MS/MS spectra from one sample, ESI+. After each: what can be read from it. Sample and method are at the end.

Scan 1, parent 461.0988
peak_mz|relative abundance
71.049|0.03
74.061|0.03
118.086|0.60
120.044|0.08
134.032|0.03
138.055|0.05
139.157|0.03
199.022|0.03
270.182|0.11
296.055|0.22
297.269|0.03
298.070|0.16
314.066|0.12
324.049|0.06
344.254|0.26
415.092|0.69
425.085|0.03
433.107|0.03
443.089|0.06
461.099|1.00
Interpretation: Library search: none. No formula scored well. Neutral losses: CH2O2 to 415.092. Low-mass fragments fit 118.086 C5H12NO2+. RT = 356 s

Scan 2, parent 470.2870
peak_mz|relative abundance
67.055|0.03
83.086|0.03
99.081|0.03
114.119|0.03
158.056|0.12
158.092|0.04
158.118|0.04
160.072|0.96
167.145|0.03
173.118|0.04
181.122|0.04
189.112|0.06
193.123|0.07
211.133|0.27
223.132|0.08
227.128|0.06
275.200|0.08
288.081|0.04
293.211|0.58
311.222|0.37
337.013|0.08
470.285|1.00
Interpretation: Ion formula probably C21H42NO10+. The selected precursor is its M+2 isotope peak. RT = 358 s

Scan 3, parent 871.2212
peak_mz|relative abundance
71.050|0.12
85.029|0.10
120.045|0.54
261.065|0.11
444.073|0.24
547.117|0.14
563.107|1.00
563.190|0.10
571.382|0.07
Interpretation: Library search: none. No formula scored well. Neutral losses: C12H20O10 to 547.117. Low-mass fragments fit 85.029 C4H5O2+, 71.050 C4H7O+. RT = 360 s

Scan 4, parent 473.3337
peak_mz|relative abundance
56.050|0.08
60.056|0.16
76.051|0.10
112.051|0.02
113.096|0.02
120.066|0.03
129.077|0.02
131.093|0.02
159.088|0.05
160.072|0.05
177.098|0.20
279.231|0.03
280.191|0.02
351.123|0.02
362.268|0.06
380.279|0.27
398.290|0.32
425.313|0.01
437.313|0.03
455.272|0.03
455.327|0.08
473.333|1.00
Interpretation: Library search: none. Candidate ion formulas, none certain: C23H45N4O6+ 0.56. If right, neutral C23H44N4O6, [M+H]+. If C23H45N4O6+: main product ions: 437.313 C23H41N4O4+, 425.313 C22H41N4O4+, 398.290 C22H40NO5+, 380.279 C22H38NO4+, 362.268 C22H36NO3+, 280.191 C16H26NO3+, 279.231 C18H31O2+, 177.098 C5H13N4O3+, 160.072 C5H10N3O3+, 159.088 C5H11N4O2+, 131.093 C4H11N4O+, 129.077 C4H9N4O+, 120.066 C4H10NO3+, 113.096 C7H13O+, 112.051 C4H6N3O+, 56.050 C3H6N+. RT = 354 s

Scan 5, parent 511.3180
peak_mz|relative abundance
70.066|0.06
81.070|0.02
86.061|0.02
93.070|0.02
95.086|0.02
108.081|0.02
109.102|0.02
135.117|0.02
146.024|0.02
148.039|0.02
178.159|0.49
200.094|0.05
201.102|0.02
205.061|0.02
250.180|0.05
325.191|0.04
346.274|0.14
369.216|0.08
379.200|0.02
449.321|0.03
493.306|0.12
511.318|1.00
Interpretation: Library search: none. Candidate ion formulas, none certain: C30H43N2O5+ 0.67. If C30H43N2O5+: fragment formulas: 493.306 C30H41N2O4+, 369.216 C22H29N2O3+, 346.274 C22H36NO2+, 325.191 C20H25N2O2+, 250.180 C15H24NO2+, 201.102 C12H13N2O+, 178.159 C12H20N+, 135.117 C10H15+, 108.081 C7H10N+, 95.086 C7H11+, 93.070 C7H9+, 86.061 C4H8NO+, 81.070 C6H9+, 70.066 C4H8N+. Neutral losses: H2O to 493.306. RT = 358 s

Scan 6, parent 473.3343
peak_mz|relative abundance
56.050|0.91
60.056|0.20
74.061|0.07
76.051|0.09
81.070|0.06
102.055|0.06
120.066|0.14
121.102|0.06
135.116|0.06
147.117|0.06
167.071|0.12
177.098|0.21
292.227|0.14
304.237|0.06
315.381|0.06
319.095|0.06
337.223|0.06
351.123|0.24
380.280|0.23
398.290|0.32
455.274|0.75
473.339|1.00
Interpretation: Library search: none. No formula scored well. Low-mass fragments fit 147.117 C11H15+, 135.116 C10H15+, 121.102 C9H13+, 120.066 C4H10NO3+, 102.055 C4H8NO2+, 81.070 C6H9+, 74.061 C3H8NO+, 56.050 C3H6N+. RT = 355 s

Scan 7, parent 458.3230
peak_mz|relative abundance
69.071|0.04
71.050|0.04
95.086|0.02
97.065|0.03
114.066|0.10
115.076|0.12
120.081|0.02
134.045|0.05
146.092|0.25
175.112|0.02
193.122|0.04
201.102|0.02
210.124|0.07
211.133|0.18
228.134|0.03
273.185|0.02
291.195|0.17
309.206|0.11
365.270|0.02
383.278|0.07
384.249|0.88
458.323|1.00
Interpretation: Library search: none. Candidate ion formulas, none certain: C23H44N3O6+ 0.23. Low-mass fragments fit 146.092 C5H12N3O2+, 115.076 C6H11O2+. RT = 355 s

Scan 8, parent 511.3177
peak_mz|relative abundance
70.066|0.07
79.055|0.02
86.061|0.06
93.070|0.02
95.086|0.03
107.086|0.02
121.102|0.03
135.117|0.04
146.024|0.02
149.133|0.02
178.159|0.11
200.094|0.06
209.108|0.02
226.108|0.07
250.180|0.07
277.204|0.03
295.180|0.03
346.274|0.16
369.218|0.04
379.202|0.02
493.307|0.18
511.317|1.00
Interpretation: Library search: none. Candidate ion formulas, none certain: C30H43N2O5+ 0.83. If C30H43N2O5+: fragments: 493.307 C30H41N2O4+, 379.202 C23H27N2O3+, 369.218 C22H29N2O3+, 346.274 C22H36NO2+, 295.180 C19H23N2O+, 250.180 C15H24NO2+, 226.108 C11H16NO4+, 209.108 C14H13N2+, 178.159 C12H20N+, 149.133 C11H17+, 135.117 C10H15+, 121.102 C9H13+, 107.086 C8H11+, 95.086 C7H11+, 93.070 C7H9+, 86.061 C4H8NO+, 79.055 C6H7+, 70.066 C4H8N+. Neutral losses: H2O to 493.307. RT = 357 s

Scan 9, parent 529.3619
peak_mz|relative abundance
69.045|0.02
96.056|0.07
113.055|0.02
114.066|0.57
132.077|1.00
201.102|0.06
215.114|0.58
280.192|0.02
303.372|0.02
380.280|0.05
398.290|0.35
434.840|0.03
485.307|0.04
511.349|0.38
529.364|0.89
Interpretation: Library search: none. Candidate ion formulas, none certain: C26H49N4O7+ 0.11. RT = 355 s

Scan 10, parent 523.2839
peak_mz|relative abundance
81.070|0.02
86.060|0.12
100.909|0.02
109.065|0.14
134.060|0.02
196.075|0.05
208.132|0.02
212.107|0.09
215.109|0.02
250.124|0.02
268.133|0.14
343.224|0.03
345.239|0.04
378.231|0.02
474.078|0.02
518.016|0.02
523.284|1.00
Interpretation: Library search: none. Candidate ion formulas, none certain: C27H43N2O6S+ 0.23. Low-mass fragments fit 109.065 C7H9O+, 86.060 C4H8NO+, 81.070 C6H9+. RT = 357 s

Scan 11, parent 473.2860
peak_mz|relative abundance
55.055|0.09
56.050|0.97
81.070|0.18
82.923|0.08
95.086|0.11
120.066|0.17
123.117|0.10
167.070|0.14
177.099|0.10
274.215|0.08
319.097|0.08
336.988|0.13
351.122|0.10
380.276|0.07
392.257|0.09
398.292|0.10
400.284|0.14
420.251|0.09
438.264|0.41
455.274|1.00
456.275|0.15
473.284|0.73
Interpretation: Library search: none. No formula scored well. Low-mass fragments fit 123.117 C9H15+, 120.066 C4H10NO3+, 95.086 C7H11+, 81.070 C6H9+, 56.050 C3H6N+. RT = 360 s

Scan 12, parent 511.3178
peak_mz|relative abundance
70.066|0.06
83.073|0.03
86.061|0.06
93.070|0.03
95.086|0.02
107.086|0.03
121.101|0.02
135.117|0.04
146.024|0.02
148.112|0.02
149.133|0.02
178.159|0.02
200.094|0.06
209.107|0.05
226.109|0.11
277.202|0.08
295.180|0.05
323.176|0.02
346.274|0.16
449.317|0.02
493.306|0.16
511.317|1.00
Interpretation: Ion formula probably C30H43N2O5+. RT = 356 s.
Fragment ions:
- 511.317 C30H43N2O5+ precursor
- 493.306 C30H41N2O4+ (H2O lost)
- 449.317 C29H41N2O2+ (CH2O3 lost)
- 346.274 C22H36NO2+ (C8H7NO3 lost)
- 323.176 C20H23N2O2+ (C10H20O3 lost)
- 295.180 C19H23N2O+
- 277.202 C14H29O5+
- 209.107 C14H13N2+
- 200.094 C12H12N2O+•
- 178.159 C12H20N+
- 149.133 C11H17+
- 148.112 C10H14N+
- 135.117 C10H15+
- 121.101 C9H13+
- 107.086 C8H11+
- 95.086 C7H11+
- 93.070 C7H9+
- 86.061 C4H8NO+
- 70.066 C4H8N+

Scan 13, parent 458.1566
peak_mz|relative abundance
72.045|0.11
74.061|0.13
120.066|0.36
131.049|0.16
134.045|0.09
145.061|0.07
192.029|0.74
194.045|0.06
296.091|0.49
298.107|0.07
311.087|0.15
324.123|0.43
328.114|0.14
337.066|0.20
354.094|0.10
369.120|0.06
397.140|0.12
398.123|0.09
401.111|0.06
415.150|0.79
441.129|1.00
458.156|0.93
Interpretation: Ion formula probably C22H24N3O8+. RT = 360 s.
Fragment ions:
- 458.156 C22H24N3O8+ precursor
- 441.129 C22H21N2O8+ (NH3 lost)
- 415.150 C21H23N2O7+ (HNCO lost)
- 398.123 C21H20NO7+ (CH4N2O lost)
- 397.140 C21H21N2O6+ (CH3NO2 lost)
- 354.094 C14H16N3O8+ (C8H8 lost)
- 337.066 C14H13N2O8+ (C8H11N lost)
- 328.114 C13H18N3O7+ (C9H6O lost)
- 324.123 C19H18NO4+ (C3H6N2O4 lost)
- 311.087 C13H15N2O7+ (C9H9NO lost)
- 298.107 C17H16NO4+ (C5H8N2O4 lost)
- 296.091 C17H14NO4+ (C5H10N2O4 lost)
- 194.045 C9H8NO4+
- 192.029 C9H6NO4+
- 145.061 C5H9N2O3+
- 134.045 C4H8NO4+
- 131.049 C9H7O+
- 120.066 C4H10NO3+
- 74.061 C3H8NO+
- 72.045 C3H6NO+

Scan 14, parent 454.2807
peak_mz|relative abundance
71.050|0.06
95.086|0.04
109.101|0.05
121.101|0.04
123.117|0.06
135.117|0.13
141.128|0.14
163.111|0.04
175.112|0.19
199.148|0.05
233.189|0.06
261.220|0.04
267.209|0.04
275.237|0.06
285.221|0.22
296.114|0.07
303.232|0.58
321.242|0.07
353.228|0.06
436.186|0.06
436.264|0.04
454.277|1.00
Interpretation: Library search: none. Candidate ion formulas, none certain: C24H40NO7+ 0.76. If C24H40NO7+: fragment formulas: 321.242 C20H33O3+, 303.232 C20H31O2+, 296.114 C14H18NO6+, 285.221 C20H29O+, 275.237 C19H31O+, 261.220 C18H29O+, 233.189 C16H25O+, 199.148 C15H19+, 175.112 C12H15O+, 163.111 C11H15O+, 141.128 C9H17O+, 135.117 C10H15+, 123.117 C9H15+, 121.101 C9H13+, 109.101 C8H13+, 95.086 C7H11+, 71.050 C4H7O+. RT = 356 s

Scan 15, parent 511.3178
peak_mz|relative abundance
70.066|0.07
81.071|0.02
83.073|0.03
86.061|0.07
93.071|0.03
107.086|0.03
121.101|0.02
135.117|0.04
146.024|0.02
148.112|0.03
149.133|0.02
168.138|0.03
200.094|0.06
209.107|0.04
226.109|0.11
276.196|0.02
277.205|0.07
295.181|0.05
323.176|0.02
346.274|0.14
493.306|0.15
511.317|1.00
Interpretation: Ion formula probably C30H43N2O5+. RT = 355 s.
Fragment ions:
- 511.317 C30H43N2O5+ precursor
- 493.306 C30H41N2O4+ (H2O lost)
- 346.274 C22H36NO2+ (C8H7NO3 lost)
- 323.176 C20H23N2O2+ (C10H20O3 lost)
- 295.181 C19H23N2O+
- 276.196 C17H26NO2+
- 209.107 C14H13N2+
- 200.094 C12H12N2O+•
- 168.138 C10H18NO+
- 149.133 C11H17+
- 148.112 C10H14N+
- 135.117 C10H15+
- 121.101 C9H13+
- 107.086 C8H11+
- 93.071 C7H9+
- 86.061 C4H8NO+
- 81.071 C6H9+
- 70.066 C4H8N+

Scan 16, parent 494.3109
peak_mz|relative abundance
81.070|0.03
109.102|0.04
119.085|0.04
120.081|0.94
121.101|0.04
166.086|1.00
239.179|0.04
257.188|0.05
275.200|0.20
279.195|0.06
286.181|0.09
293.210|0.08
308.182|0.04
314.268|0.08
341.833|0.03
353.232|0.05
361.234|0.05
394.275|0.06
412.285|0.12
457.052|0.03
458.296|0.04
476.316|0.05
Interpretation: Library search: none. Candidate ion formulas, none certain: C27H44NO7+ 0.74. If C27H44NO7+: assigned ions: 412.285 C26H38NO3+, 394.275 C26H36NO2+, 353.232 C20H33O5+, 314.268 C18H36NO3+, 293.210 C18H29O3+, 286.181 C18H24NO2+, 279.195 C17H27O3+, 275.200 C18H27O2+, 239.179 C18H23+, 166.086 C9H12NO2+, 120.081 C8H10N+, 109.102 C8H13+. RT = 359 s

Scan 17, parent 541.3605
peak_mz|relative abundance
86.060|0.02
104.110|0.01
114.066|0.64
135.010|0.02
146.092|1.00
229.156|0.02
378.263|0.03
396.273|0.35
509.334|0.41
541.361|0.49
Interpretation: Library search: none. Candidate ion formulas, none certain: C27H49N4O7+ 0.18. Neutral losses: CH4O to 509.334. Low-mass fragments fit 146.092 C5H12N3O2+. RT = 358 s

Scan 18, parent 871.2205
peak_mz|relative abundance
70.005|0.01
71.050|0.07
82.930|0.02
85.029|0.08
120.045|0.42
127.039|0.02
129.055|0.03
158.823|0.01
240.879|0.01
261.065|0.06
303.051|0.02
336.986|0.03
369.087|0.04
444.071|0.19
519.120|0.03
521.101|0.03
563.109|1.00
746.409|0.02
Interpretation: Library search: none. No formula scored well. Low-mass fragments fit 85.029 C4H5O2+, 71.050 C4H7O+. RT = 356 s

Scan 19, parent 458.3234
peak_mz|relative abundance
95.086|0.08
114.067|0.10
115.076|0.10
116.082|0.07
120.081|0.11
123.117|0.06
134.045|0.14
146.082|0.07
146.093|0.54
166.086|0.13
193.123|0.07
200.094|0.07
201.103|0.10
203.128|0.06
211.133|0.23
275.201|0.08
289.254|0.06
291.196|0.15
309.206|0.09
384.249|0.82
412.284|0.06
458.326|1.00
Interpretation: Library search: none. No formula scored well. Low-mass fragments fit 146.093 C5H12N3O2+, 146.082 C6H12NO3+, 123.117 C9H15+, 120.081 C8H10N+, 115.076 C6H11O2+, 95.086 C7H11+. RT = 356 s

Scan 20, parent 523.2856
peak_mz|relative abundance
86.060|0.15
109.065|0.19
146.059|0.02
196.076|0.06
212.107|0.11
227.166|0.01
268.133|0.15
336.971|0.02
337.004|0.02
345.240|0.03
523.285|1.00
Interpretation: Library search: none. Candidate ion formulas, none certain: C23H43N2O11+ 0.48. Low-mass fragments fit 109.065 C7H9O+, 86.060 C4H8NO+. RT = 356 s

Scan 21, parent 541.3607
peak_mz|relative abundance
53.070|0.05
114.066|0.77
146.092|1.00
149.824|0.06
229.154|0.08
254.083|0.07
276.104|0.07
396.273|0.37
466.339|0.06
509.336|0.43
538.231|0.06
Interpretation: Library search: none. No formula scored well. Neutral losses: CH4O to 509.336. Low-mass fragments fit 146.092 C5H12N3O2+. RT = 360 s

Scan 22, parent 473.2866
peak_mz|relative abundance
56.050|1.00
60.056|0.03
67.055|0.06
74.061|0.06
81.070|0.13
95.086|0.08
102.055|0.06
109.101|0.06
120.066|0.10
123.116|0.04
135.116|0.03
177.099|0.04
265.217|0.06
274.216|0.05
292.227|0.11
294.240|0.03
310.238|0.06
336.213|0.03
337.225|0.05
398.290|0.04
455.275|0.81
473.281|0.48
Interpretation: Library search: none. Candidate ion formulas, none certain: C23H41N2O8+ 0.55. If right, neutral C23H40N2O8, [M+H]+. If C23H41N2O8+: fragment formulas: 455.275 C23H39N2O7+, 398.290 C22H40NO5+, 310.238 C18H32NO3+, 292.227 C18H30NO2+, 274.216 C18H28NO+, 265.217 C17H29O2+, 120.066 C4H10NO3+, 109.101 C8H13+, 102.055 C4H8NO2+, 95.086 C7H11+, 81.070 C6H9+, 74.061 C3H8NO+, 67.055 C5H7+, 56.050 C3H6N+. Neutral losses: H2O to 455.275. RT = 358 s

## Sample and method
Organism or sample type: Indigofera suffruticosa
Mass spectrometer: Orbitrap Fusion
Sample: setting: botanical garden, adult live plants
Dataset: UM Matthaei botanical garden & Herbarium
Tags: Plant peptides
Accession: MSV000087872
